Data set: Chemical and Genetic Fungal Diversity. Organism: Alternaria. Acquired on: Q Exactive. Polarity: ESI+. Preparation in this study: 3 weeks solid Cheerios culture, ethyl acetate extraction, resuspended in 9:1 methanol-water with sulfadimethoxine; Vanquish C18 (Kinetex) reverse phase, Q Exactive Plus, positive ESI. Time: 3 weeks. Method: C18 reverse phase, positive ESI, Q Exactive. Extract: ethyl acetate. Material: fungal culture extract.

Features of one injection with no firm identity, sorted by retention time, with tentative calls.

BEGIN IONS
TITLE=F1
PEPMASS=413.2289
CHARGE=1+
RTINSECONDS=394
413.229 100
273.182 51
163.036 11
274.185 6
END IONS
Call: Tentatively Tricycloalternarene D, CC(=O)COC(C)CCCC(C)C1=CCC2(C)OC3=C(CC12)C(=O)C(O)CC3 or a related isomer (C23H34O5, [M+Na]+).
Candidates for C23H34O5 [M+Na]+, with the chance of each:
Tricycloalternarene D, CC(=O)COC(C)CCCC(C)C1=CCC2(C)OC3=C(CC12)C(=O)C(O)CC3, p=42%
CC(=O)OCC(C)CCCC(C)C1=CCC2(C)OC3=C(CC12)C(=O)C(O)CC3, p=10%
other, p=48%

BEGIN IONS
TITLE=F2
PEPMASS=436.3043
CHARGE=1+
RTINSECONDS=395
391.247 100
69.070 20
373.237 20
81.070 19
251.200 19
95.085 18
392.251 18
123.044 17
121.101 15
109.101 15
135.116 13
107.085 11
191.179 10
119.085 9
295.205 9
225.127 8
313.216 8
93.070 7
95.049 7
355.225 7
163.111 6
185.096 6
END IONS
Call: C25H42NO5+; most likely C25H38O5 as [M+NH4]+. No structure assigned.

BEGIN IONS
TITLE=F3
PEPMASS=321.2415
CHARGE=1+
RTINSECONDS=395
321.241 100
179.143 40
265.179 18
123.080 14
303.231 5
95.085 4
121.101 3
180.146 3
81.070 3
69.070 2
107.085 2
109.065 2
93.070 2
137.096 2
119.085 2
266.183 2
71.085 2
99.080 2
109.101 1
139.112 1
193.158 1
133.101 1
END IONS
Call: A weak lead: FA 20:4;O, C20H32O3, [M+H]+.

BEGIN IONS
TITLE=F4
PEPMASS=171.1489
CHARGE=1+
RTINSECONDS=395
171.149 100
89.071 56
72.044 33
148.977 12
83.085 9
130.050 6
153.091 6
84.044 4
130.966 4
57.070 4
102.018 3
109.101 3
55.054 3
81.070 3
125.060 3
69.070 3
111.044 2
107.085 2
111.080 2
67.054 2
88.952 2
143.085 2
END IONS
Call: [M+H]+ of C9H18N2O; best candidate, uncertain: 3-Cyclohexyl-1,1-dimethylurea, CN(C)C(=O)NC1CCCCC1.
Candidates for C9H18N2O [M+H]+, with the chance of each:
3-Cyclohexyl-1,1-dimethylurea, CN(C)C(=O)NC1CCCCC1, p=59%
other, p=41%

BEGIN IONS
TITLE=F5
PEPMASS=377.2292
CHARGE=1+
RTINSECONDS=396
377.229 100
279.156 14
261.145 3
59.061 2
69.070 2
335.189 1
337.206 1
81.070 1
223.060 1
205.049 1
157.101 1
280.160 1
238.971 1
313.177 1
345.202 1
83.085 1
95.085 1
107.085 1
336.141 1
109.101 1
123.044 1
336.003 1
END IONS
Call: C20H34NaO5+; most likely C20H34O5 as [M+Na]+. No structure assigned.
Candidates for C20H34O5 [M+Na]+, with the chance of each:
CCC1OC(=O)C(C)=CC(C)C(O)C(C)CCC(=O)C(C)C(O)C1C, p=7%
CCC1OC(=O)C(C)C(O)C(C)C(O)C(C)CCC(=O)C(C)=CC1C, p=6%
other, p=87%

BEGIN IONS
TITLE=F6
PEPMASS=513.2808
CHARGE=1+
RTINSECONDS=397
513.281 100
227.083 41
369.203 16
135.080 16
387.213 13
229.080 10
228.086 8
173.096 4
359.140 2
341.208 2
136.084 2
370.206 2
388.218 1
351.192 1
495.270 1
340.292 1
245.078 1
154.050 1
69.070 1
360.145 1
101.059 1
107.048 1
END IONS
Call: C28H42NaO7+; most likely C28H42O7 as [M+Na]+. No structure assigned. A better scan would help confirm this.

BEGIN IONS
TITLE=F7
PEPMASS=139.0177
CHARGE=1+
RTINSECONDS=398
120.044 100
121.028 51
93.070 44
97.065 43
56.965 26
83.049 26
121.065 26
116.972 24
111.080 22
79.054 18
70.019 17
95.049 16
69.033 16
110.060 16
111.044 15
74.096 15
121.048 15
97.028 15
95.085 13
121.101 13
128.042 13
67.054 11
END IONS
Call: Reads as calcium adduct ion (CaC4H7N2O+). A better scan would help confirm this.

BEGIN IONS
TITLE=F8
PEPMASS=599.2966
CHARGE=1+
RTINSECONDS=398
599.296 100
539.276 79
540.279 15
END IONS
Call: Best ion formula, uncertain: C35H44NaO7+.
Candidates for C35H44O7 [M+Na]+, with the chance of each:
COc1cc(CCC(CC(=O)CC2c3cc(OC)c(O)cc3C=CC3CC4(CCCC4)CCC32)OC(C)=O)ccc1O, p=13%
other, p=87%
